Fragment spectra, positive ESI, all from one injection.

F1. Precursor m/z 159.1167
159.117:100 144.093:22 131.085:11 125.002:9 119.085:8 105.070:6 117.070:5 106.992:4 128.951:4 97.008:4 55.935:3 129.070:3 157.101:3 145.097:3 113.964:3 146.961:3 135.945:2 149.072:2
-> Best ion formula, uncertain: C12H15+. Confidence 0.54. Observed at 149 s.
Fragment ions: 105.070 C8H9+ loss of C4H6; 117.070 C9H9+ loss of C3H6; 119.085 C9H11+ loss of C3H4; 129.070 C10H9+ loss of C2H6; 131.085 C10H11+ loss of C2H4; 144.093 C11H12+•; 159.117 C12H15+ precursor

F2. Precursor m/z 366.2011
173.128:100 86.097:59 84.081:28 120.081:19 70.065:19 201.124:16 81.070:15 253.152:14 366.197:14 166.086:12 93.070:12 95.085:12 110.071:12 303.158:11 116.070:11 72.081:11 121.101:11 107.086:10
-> [M+H]+ of C18H27N3O5; a weak lead is Ser-Leu-Phe, CC(C)CC(NC(=O)C(N)CO)C(=O)NC(Cc1ccccc1)C(=O)O or something close to it. Likely class: Polypeptides. Confidence 0.52. Observed at 145 s.
Possible structures for C18H27N3O5 [M+H]+ (probability): Ser-Ile-Phe, CCC(C)C(NC(=O)C(N)CO)C(=O)NC(Cc1ccccc1)C(=O)O: 23%; Ser-Leu-Phe, CC(C)CC(NC(=O)C(N)CO)C(=O)NC(Cc1ccccc1)C(=O)O: 13%; other: 64%
Fragment ions: 70.065 C4H8N+; 72.081 C4H10N+; 81.070 C6H9+; 84.081 C5H10N+; 86.097 C5H12N+; 93.070 C7H9+; 95.085 C7H11+; 107.086 C8H11+; 110.071 C5H8N3+; 116.070 C5H10NO2+; 120.081 C8H10N+; 166.086 C9H12NO2+; 173.128 C8H17N2O2+; 201.124 C9H17N2O3+

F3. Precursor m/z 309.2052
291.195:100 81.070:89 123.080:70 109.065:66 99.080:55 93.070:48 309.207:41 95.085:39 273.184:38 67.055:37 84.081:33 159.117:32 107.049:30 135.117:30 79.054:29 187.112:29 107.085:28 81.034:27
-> Losses from the precursor: H2O to 291.195, 2 H2O to 273.184. Fragments with one fitting formula: 159.117 C12H15+, 135.117 C10H15+, 107.085 C8H11+, 95.085 C7H11+, 93.070 C7H9+, 84.081 C5H10N+, 81.070 C6H9+, 81.034 C5H5O+, 79.054 C6H7+, 67.055 C5H7+. Often a marker: 84.081 (lysine or pipecolate immonium); isomers are possible. Formula: undetermined. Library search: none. Observed at 153 s.

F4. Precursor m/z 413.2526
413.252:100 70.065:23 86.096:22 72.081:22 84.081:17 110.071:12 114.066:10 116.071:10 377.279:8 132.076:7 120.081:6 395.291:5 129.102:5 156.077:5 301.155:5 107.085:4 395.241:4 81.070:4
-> Losses from the precursor: H2O to 395.241. Fragments with one fitting formula: 156.077 C6H10N3O2+, 120.081 C8H10N+, 116.071 C5H10NO2+, 110.071 C5H8N3+, 107.085 C8H11+, 86.096 C5H12N+, 84.081 C5H10N+, 81.070 C6H9+, 72.081 C4H10N+, 70.065 C4H8N+. Often a marker: 120.081 (phenylalanine immonium), 110.071 (histidine immonium), 86.096 (leucine or isoleucine immonium); isomers are possible. Formula: undetermined. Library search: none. Observed at 147 s.

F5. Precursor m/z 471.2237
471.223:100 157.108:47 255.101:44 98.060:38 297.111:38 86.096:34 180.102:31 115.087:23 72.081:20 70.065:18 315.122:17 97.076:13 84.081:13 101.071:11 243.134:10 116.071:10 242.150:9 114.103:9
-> Fragments with one fitting formula: 116.071 C5H10NO2+, 115.087 C5H11N2O+, 101.071 C4H9N2O+, 97.076 C5H9N2+, 86.096 C5H12N+, 84.081 C5H10N+, 72.081 C4H10N+, 70.065 C4H8N+. Often a marker: 86.096 (leucine or isoleucine immonium), 84.081 (lysine or pipecolate immonium), 70.065 (proline immonium); isomers are possible. Formula candidates: C24H31N4O6+ (score 0.09, explains 100%). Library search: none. Observed at 150 s.

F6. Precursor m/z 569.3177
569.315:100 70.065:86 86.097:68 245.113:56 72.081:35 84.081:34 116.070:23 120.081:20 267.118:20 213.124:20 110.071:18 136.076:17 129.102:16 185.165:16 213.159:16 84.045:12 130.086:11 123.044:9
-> Fragments with one fitting formula: 136.076 C8H10NO+, 130.086 C6H12NO2+, 123.044 C7H7O2+, 120.081 C8H10N+, 116.070 C5H10NO2+, 86.097 C5H12N+, 84.081 C5H10N+, 84.045 C4H6NO+, 72.081 C4H10N+, 70.065 C4H8N+. Often a marker: 136.076 (tyrosine immonium), 120.081 (phenylalanine immonium), 84.081 (lysine or pipecolate immonium); isomers are possible. Formula: undetermined. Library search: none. Observed at 148 s.

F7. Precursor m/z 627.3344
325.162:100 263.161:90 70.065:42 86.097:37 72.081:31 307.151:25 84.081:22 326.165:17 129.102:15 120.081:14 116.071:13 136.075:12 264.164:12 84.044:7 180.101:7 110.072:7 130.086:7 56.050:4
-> Fragments with one fitting formula: 120.081 C8H10N+, 116.071 C5H10NO2+, 86.097 C5H12N+, 84.081 C5H10N+, 84.044 C4H6NO+, 72.081 C4H10N+, 70.065 C4H8N+. Often a marker: 86.097 (leucine or isoleucine immonium), 84.081 (lysine or pipecolate immonium), 70.065 (proline immonium); isomers are possible. Formula: undetermined. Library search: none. Observed at 150 s.

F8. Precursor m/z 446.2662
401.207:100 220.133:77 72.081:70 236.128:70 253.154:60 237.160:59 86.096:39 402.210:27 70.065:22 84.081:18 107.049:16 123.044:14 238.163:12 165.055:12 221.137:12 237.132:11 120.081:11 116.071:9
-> Best ion formula, uncertain: C24H36N3O5+. This scan alone may not settle the call. Confidence 0.70. Observed at 151 s.
Fragment ions: 70.065 C4H8N+; 72.081 C4H10N+; 84.081 C5H10N+; 86.096 C5H12N+; 107.049 C7H7O+; 116.071 C5H10NO2+; 120.081 C8H10N+; 123.044 C7H7O2+; 165.055 C9H9O3+; 220.133 C13H18NO2+; 236.128 C13H18NO3+; 237.160 C13H21N2O2+; 253.154 C13H21N2O3+; 401.207 C22H29N2O5+ loss of C2H7N

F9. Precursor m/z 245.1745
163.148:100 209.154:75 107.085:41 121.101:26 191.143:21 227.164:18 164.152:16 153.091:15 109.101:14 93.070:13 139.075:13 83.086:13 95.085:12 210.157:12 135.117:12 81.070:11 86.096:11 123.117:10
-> Losses from the precursor: H2O to 227.164, 2 H2O to 209.154, 3 H2O to 191.143. Fragments with one fitting formula: 123.117 C9H15+, 109.101 C8H13+, 95.085 C7H11+, 86.096 C5H12N+, 83.086 C6H11+, 81.070 C6H9+. Formula: undetermined. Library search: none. Observed at 146 s.

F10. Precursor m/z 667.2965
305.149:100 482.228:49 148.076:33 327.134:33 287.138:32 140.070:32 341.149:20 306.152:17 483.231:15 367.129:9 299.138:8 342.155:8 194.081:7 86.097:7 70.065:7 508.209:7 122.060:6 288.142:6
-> C34H43N4O10+; most likely C34H42N4O10 as [M+H]+. No structure assigned. Confidence 0.76. Observed at 153 s.
Possible structures for C34H42N4O10 [M+H]+ (probability): COC(=O)C1C(=O)c2c([nH]c(CC3NC(=O)C(C)=C3CCO)c2C)C1c1[nH]c(CC2NC(=O)C(C(O)CO)=C2C)c(C)c1CCC(=O)O (in silico): 7%; Cc1c(C=O)[nH]c(Cc2[nH]c3c(c2C)C(=O)C(C(=O)O)C3c2[nH]c(CC3NC(=O)C(C(O)CO)C3C)c(C)c2CCC(=O)O)c1CCO (in silico): 3%; other: 90%
Fragment ions: 70.065 C4H8N+; 86.097 C5H12N+; 122.060 C7H8NO+; 140.070 C7H10NO2+; 148.076 C9H10NO+; 194.081 C10H12NO3+; 287.138 C16H19N2O3+; 299.138 C17H19N2O3+; 305.149 C16H21N2O4+; 327.134 C18H19N2O4+; 341.149 C19H21N2O4+; 367.129 C20H19N2O5+; 482.228 C26H32N3O6+; 508.209 C27H30N3O7+

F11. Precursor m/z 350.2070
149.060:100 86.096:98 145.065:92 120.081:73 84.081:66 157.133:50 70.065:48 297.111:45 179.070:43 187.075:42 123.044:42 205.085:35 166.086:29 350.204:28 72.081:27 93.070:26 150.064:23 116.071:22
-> C18H28N3O4+; most likely C18H27N3O4 as [M+H]+. No structure assigned. Likely class: Polypeptides. This scan alone may not settle the call. Confidence 0.93. Observed at 148 s.
Possible structures for C18H27N3O4 [M+H]+ (probability): Ala-Ile-Phe, CCC(C)C(NC(=O)C(C)N)C(=O)NC(Cc1ccccc1)C(=O)O: 7%; Leu-Ala-Phe, CC(C)CC(N)C(=O)NC(C)C(=O)NC(Cc1ccccc1)C(=O)O: 5%; other: 88%
Fragment ions: 70.065 C4H8N+; 72.081 C4H10N+; 84.081 C5H10N+; 86.096 C5H12N+; 93.070 C7H9+; 116.071 C5H10NO2+; 120.081 C8H10N+; 123.044 C7H7O2+; 145.065 C10H9O+; 149.060 C9H9O2+; 157.133 C8H17N2O+; 166.086 C9H12NO2+; 179.070 C10H11O3+; 187.075 C12H11O2+; 205.085 C12H13O3+; 350.204 C18H28N3O4+ precursor

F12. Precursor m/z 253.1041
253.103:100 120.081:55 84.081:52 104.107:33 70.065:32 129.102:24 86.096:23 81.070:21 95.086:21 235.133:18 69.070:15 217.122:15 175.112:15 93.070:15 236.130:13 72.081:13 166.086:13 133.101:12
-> Fragments with one fitting formula: 120.081 C8H10N+, 104.107 C5H14NO+, 95.086 C7H11+, 93.070 C7H9+, 86.096 C5H12N+, 81.070 C6H9+, 69.070 C5H9+. Often a marker: 120.081 (phenylalanine immonium), 104.107 (choline), 86.096 (leucine or isoleucine immonium); isomers are possible. Formula: undetermined. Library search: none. Observed at 146 s.

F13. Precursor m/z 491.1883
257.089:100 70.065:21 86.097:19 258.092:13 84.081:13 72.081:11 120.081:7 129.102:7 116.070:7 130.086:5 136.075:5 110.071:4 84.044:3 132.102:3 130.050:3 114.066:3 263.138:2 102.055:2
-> Best ion formula, uncertain: C24H28N4NaO6+. Confidence 0.66. Observed at 145 s.
Fragment ions: 70.065 C4H8N+; 72.081 C4H10N+; 84.081 C5H10N+; 86.097 C5H12N+; 110.071 C5H8N3+; 116.070 C5H10NO2+; 120.081 C8H10N+; 129.102 C6H13N2O+; 130.086 C6H12NO2+; 136.075 C8H10NO+

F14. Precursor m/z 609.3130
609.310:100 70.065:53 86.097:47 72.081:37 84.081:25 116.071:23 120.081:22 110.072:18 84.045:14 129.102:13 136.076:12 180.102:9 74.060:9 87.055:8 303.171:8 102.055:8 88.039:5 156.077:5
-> Fragments with one fitting formula: 129.102 C6H13N2O+, 120.081 C8H10N+, 116.071 C5H10NO2+, 102.055 C4H8NO2+, 88.039 C3H6NO2+, 87.055 C3H7N2O+, 86.097 C5H12N+, 84.081 C5H10N+, 84.045 C4H6NO+, 74.060 C3H8NO+, 72.081 C4H10N+, 70.065 C4H8N+. Often a marker: 120.081 (phenylalanine immonium), 86.097 (leucine or isoleucine immonium), 84.081 (lysine or pipecolate immonium); isomers are possible. Formula: undetermined. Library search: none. Observed at 146 s.

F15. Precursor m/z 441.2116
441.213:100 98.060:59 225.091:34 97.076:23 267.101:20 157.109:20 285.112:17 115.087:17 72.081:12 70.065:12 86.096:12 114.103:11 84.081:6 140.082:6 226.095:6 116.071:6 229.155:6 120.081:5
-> C23H29N4O5+; most likely C23H28N4O5 as [M+H]+. No structure assigned. Confidence 0.77. Observed at 153 s.
Possible structures for C23H28N4O5 [M+H]+ (probability): N=C(N)NCCCCNC(=O)C1c2cc(CCC(=O)O)ccc2OC1c1ccc(O)cc1 (in silico): 13%; N=C(N)NCCCCNC(=O)C1C(c2ccc(O)cc2)C(C(=O)O)C1c1ccc(O)cc1 (in silico): 3%; other: 84%
Fragment ions: 70.065 C4H8N+; 72.081 C4H10N+; 84.081 C5H10N+; 86.096 C5H12N+; 97.076 C5H9N2+; 98.060 C5H8NO+; 114.103 C5H12N3+; 115.087 C5H11N2O+; 116.071 C5H10NO2+; 120.081 C8H10N+; 140.082 C6H10N3O+; 157.109 C6H13N4O+; 225.091 C15H13O2+; 229.155 C11H21N2O3+; 267.101 C17H15O3+; 285.112 C17H17O4+; 441.213 C23H29N4O5+ precursor

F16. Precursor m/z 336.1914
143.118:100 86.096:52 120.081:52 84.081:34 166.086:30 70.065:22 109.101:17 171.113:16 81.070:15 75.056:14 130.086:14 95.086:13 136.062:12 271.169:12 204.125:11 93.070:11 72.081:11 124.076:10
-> [M+H]+ of C17H25N3O4; a weak lead is Gly-Leu-Phe, CC(C)CC(NC(=O)CN)C(=O)NC(Cc1ccccc1)C(=O)O or something close to it. Confidence 0.50. Observed at 147 s.
Possible structures for C17H25N3O4 [M+H]+ (probability): Gly-Leu-Phe, CC(C)CC(NC(=O)CN)C(=O)NC(Cc1ccccc1)C(=O)O: 11%; Gly-Ile-Phe, CCC(C)C(NC(=O)CN)C(=O)NC(Cc1ccccc1)C(=O)O: 4%; other: 85%
Fragment ions: 70.065 C4H8N+; 72.081 C4H10N+; 75.056 C2H7N2O+; 81.070 C6H9+; 84.081 C5H10N+; 86.096 C5H12N+; 93.070 C7H9+; 95.086 C7H11+; 109.101 C8H13+; 120.081 C8H10N+; 124.076 C7H10NO+; 130.086 C6H12NO2+; 143.118 C7H15N2O+; 166.086 C9H12NO2+; 171.113 C8H15N2O2+; 204.125 C12H16N2O+•; 271.169 C16H21N3O+•

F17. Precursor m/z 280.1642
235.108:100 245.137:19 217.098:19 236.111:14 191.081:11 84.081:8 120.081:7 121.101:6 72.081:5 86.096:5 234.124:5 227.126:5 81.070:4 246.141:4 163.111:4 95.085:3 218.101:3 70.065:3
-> Best ion formula, uncertain: C14H22N3O3+. Confidence 0.66. Observed at 145 s.
Fragment ions: 72.081 C4H10N+; 84.081 C5H10N+; 86.096 C5H12N+; 120.081 C8H10N+; 191.081 C10H11N2O2+ loss of C4H11NO; 217.098 C12H13N2O2+ loss of C2H9NO; 234.124 C12H16N3O2+ loss of C2H6O; 235.108 C12H15N2O3+ loss of C2H7N

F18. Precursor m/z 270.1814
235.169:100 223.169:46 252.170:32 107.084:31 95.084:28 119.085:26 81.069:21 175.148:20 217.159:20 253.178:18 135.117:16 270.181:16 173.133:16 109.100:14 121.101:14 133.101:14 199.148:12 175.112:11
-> C13H24N3O3+; most likely C13H23N3O3 as [M+H]+. No structure assigned. This scan alone may not settle the call. Confidence 0.73. Observed at 151 s.
Fragment ions: 119.085 C9H11+; 135.117 C10H15+; 175.112 C12H15O+ loss of CH9N3O2; 223.169 C12H21N3O+•; 235.169 C13H21N3O+•; 252.170 C13H22N3O2+ loss of H2O; 253.178 C13H23N3O2+•; 270.181 C13H24N3O3+ precursor

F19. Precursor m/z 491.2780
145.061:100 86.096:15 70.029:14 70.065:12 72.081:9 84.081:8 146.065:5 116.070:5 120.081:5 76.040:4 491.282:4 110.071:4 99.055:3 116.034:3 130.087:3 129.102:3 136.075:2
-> Fragments with one fitting formula: 145.061 C5H9N2O3+, 116.070 C5H10NO2+, 86.096 C5H12N+, 84.081 C5H10N+, 72.081 C4H10N+, 70.065 C4H8N+, 70.029 C3H4NO+. Often a marker: 86.096 (leucine or isoleucine immonium); isomers are possible. Formula: undetermined. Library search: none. Observed at 151 s.

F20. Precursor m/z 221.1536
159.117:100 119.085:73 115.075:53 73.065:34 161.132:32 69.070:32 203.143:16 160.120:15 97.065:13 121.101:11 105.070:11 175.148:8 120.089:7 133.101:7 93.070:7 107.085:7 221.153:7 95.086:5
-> C14H21O2+; most likely C14H20O2 as [M+H]+. No structure assigned. Confidence 0.90. Observed at 149 s.
Fragment ions: 69.070 C5H9+; 73.065 C4H9O+; 93.070 C7H9+; 95.086 C7H11+; 97.065 C6H9O+; 105.070 C8H9+; 107.085 C8H11+; 115.075 C6H11O2+; 119.085 C9H11+; 159.117 C12H15+ loss of C2H6O2; 161.132 C12H17+ loss of C2H4O2; 175.148 C13H19+ loss of CH2O2; 203.143 C14H19O+ loss of H2O; 221.153 C14H21O2+ precursor

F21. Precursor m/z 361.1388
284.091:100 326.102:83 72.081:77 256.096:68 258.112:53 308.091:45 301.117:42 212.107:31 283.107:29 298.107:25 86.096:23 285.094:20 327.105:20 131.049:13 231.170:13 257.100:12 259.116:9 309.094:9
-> Losses from the precursor: H2O + NH3 to 326.102, C2H4O2 to 301.117. Fragments with one fitting formula: 86.096 C5H12N+, 72.081 C4H10N+. Often a marker: 86.096 (leucine or isoleucine immonium); isomers are possible. Formula candidates: C18H21N2O6+ (score 0.48, explains 77%). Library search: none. Observed at 147 s.

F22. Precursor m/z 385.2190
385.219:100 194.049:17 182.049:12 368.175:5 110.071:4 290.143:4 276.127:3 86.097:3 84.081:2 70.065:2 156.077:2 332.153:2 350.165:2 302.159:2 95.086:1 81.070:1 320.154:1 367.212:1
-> Fragments with one fitting formula: 95.086 C7H11+, 86.097 C5H12N+, 84.081 C5H10N+, 81.070 C6H9+, 70.065 C4H8N+. Often a marker: 86.097 (leucine or isoleucine immonium); isomers are possible. Formula: undetermined. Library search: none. Observed at 153 s.

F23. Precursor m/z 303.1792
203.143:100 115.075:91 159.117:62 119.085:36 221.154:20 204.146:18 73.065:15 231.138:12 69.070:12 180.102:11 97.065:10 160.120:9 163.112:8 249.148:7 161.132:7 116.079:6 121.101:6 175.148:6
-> C15H27O6+; most likely C15H26O6 as [M+H]+. No structure assigned. Confidence 0.75. Observed at 149 s.
Fragment ions: 69.070 C5H9+; 73.065 C4H9O+; 97.065 C6H9O+; 115.075 C6H11O2+; 119.085 C9H11+; 159.117 C12H15+; 161.132 C12H17+; 163.112 C11H15O+; 175.148 C13H19+; 203.143 C14H19O+; 221.154 C14H21O2+ loss of CH6O4; 231.138 C15H19O2+ loss of H8O4; 249.148 C15H21O3+ loss of 3 H2O

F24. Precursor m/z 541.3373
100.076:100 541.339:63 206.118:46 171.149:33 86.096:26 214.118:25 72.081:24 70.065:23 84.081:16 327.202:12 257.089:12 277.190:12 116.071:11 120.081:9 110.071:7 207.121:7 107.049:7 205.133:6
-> Best ion formula, uncertain: C30H45N4O5+. Confidence 0.68. Observed at 145 s.
Possible structures for C30H44N4O5 [M+H]+ (probability): CC(=O)NCCCNCCCCN(CCCNC(=O)CCc1ccc(O)cc1)C(=O)CCc1ccc(O)cc1 (in silico): 11%; other: 89%
Fragment ions: 70.065 C4H8N+; 72.081 C4H10N+; 84.081 C5H10N+; 86.096 C5H12N+; 100.076 C5H10NO+; 107.049 C7H7O+; 110.071 C5H8N3+; 116.071 C5H10NO2+; 120.081 C8H10N+; 171.149 C9H19N2O+; 205.133 C12H17N2O+; 206.118 C12H16NO2+; 214.118 C9H16N3O3+; 257.089 C9H13N4O5+; 277.190 C16H25N2O2+; 327.202 C15H27N4O4+; 541.339 C30H45N4O5+ precursor

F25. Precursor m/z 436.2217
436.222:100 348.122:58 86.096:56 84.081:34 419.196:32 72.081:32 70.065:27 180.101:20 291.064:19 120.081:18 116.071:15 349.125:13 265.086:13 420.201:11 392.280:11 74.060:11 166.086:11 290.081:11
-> C25H30N3O4+; most likely C25H29N3O4 as [M+H]+. No structure assigned. Confidence 0.86. Observed at 152 s.
Possible structures for C25H29N3O4 [M+H]+ (probability): Cadabicine, O=C1C=Cc2ccc(O)c(c2)Oc2ccc(cc2)C=CC(=O)NCCCNCCCCN1: 22%; O=C1C=Cc2ccc(cc2)Oc2cc(ccc2O)C=CC(=O)NCCCNCCCCN1 (in silico): 6%; other: 72%
Fragment ions: 70.065 C4H8N+; 72.081 C4H10N+; 74.060 C3H8NO+; 84.081 C5H10N+; 86.096 C5H12N+; 116.071 C5H10NO2+; 120.081 C8H10N+; 166.086 C9H12NO2+; 180.101 C10H14NO2+; 265.086 C17H13O3+; 290.081 C18H12NO3+; 348.122 C21H18NO4+ loss of C4H12N2; 419.196 C25H27N2O4+ loss of NH3; 436.222 C25H30N3O4+ precursor

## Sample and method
Source: Mus musculus
Instrument: Q Exactive
Preparation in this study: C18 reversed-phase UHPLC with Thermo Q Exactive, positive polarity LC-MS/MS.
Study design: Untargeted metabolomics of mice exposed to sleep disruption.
Treatment: sleep disruption (group not specified)
Method: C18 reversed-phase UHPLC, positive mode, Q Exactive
Strain: C57BL/6N
Data set: ONR MouseStudy
